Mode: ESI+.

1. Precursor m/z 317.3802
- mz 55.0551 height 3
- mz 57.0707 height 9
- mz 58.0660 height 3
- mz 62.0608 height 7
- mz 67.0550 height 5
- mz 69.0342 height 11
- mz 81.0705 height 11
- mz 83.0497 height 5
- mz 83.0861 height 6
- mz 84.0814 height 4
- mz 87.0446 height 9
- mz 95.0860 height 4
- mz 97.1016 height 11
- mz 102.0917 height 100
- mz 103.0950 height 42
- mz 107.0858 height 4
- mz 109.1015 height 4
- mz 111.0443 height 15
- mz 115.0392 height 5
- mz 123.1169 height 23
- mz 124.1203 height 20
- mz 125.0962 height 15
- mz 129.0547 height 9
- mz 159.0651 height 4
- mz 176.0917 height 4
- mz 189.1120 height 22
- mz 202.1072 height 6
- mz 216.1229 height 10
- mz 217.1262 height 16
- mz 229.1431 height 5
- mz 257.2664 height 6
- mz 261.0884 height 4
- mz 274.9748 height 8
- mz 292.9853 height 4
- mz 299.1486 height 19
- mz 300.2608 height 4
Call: By mass alone: 102.0917 C5H12NO+, 97.1016 C7H13+, 87.0446 C4H7O2+, 83.0861 C6H11+, 81.0705 C6H9+, 69.0342 C4H5O+, 62.0608 C2H8NO+, 57.0707 C4H9+. Collision energy 25.

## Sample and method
Source: Mus musculus
Acquired on: Thermo Q Exactive Plus Orbitrap
Preparation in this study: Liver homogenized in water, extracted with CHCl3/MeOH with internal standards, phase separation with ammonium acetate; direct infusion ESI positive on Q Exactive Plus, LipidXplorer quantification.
Material: liver
Treatment: vehicle (PBS)
Time: 12 weeks
Sample metadata: chromatography: None (Direct infusion); sample source: Liver
Dataset: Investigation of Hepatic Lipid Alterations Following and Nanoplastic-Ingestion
